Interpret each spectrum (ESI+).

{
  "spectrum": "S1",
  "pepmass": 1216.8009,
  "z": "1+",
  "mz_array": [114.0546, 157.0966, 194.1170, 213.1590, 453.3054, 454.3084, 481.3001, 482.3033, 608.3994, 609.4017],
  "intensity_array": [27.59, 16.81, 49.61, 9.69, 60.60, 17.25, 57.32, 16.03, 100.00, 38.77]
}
Ion formula probably C62H107N10O14+. What was isolated is the M+1 isotope of that ion. Retention 346 s.

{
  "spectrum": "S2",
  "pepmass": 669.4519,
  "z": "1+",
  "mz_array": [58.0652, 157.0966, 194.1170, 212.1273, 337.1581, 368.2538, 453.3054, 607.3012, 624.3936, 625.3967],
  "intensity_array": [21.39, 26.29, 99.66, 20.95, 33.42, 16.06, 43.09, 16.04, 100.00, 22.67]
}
Neutral losses: C2H7N to 624.3936. By mass alone: 157.0966 C7H13N2O2+, 58.0652 C3H8N+. Tentative formulas, best first: C32H65N2O12+ 0.14. Retention 302 s.

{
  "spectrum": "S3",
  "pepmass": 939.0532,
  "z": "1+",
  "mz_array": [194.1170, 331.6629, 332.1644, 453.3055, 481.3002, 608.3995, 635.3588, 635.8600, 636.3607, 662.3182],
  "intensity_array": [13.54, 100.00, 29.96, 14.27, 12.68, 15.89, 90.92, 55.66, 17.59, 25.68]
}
No confident match or formula. Retention 345 s.

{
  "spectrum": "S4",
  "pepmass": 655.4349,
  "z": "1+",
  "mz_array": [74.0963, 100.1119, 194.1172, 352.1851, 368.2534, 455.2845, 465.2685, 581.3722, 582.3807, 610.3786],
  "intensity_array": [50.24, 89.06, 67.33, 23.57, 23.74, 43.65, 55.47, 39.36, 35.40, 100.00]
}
Neutral losses: C2H7N to 610.3786. By mass alone: 100.1119 C6H14N+, 74.0963 C4H12N+. Retention 318 s.

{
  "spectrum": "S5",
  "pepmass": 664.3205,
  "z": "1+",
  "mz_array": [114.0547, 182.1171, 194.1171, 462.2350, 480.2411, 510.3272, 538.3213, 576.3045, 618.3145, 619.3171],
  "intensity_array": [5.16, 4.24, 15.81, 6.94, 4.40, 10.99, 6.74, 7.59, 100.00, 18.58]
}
Neutral losses: CH2O2 to 618.3145. By mass alone: 114.0547 C5H8NO2+. Retention 313 s.

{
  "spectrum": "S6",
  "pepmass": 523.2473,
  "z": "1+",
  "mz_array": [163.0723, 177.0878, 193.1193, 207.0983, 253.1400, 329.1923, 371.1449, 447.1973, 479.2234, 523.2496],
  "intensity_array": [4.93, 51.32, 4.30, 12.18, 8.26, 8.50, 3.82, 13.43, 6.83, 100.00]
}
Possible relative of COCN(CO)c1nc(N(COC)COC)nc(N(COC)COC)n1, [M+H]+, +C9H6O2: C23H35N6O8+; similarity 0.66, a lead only. Retention 314 s.

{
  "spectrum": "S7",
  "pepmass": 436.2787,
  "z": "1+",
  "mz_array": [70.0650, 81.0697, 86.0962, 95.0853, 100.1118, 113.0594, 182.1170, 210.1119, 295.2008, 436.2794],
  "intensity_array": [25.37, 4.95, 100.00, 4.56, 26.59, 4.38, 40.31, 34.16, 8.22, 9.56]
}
By mass alone: 100.1118 C6H14N+, 86.0962 C5H12N+, 70.0650 C4H8N+. Tentative formulas, best first: C23H38N3O5+ 0.17. Retention 307 s.

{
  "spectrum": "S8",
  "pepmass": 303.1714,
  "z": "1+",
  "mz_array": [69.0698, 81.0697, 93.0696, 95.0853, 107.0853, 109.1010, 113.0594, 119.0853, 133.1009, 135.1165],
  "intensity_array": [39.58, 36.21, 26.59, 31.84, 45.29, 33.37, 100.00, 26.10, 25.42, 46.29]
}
By mass alone: 135.1165 C10H15+, 133.1009 C10H13+, 119.0853 C9H11+, 113.0594 C6H9O2+, 109.1010 C8H13+, 107.0853 C8H11+, 95.0853 C7H11+, 93.0696 C7H9+, 81.0697 C6H9+, 69.0698 C5H9+. Tentative formulas, best first: C15H28O4P+ 0.39. Retention 337 s.

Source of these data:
Source: Alternaria
MS platform: Q Exactive
Study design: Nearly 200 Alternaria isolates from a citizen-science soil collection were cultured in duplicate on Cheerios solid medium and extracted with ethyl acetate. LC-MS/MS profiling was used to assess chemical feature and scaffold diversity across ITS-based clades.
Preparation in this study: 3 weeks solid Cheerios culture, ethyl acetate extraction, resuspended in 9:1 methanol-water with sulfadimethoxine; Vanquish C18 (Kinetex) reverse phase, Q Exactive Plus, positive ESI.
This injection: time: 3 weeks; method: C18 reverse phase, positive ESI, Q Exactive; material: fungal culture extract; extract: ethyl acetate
Title: Chemical and Genetic Fungal Diversity
Tags: LCMS, ALTERNARIA
